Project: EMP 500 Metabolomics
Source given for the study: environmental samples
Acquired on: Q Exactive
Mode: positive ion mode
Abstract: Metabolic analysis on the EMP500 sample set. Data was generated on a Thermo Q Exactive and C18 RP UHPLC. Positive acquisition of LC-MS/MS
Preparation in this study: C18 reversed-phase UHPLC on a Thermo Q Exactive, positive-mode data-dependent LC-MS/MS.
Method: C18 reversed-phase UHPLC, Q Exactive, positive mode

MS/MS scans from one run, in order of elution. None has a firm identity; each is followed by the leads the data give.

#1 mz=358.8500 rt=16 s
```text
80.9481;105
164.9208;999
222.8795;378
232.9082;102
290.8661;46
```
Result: Reads as inorganic or metal-containing ion. Estimated probability 0.65.

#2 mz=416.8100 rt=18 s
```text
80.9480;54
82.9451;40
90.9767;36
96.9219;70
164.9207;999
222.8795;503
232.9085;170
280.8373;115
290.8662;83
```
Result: Reads as inorganic or metal-containing ion. Estimated probability 0.65.

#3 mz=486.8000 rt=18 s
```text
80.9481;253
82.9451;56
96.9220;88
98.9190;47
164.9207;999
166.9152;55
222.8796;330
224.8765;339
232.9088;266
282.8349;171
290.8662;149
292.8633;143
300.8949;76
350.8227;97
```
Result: Reads as inorganic or metal-containing ion. Estimated probability 0.65.

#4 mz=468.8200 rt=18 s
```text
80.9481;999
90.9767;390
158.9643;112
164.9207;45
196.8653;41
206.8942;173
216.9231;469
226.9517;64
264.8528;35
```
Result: Reads as inorganic or metal-containing ion. Estimated probability 0.80.

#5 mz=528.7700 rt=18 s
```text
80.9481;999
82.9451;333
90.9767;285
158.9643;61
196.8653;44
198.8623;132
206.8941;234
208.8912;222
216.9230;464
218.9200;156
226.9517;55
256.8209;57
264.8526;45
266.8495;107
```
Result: Reads as inorganic or metal-containing ion. Estimated probability 0.80.

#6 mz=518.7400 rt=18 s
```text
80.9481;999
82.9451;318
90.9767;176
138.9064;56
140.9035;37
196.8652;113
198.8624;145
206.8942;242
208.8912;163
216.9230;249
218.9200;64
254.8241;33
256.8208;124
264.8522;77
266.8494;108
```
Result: Reads as inorganic or metal-containing ion. Estimated probability 0.80.

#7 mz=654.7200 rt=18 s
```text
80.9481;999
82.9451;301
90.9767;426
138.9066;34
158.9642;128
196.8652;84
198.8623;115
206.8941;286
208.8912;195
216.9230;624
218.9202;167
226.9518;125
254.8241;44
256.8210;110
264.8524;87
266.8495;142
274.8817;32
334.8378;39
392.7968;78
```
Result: Reads as inorganic or metal-containing ion. Estimated probability 0.80.

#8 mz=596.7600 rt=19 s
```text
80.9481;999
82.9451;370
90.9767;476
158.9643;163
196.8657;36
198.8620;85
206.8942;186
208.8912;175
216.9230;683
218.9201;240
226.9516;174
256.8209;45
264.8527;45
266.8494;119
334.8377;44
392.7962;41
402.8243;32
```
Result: Reads as inorganic or metal-containing ion. Estimated probability 0.80.
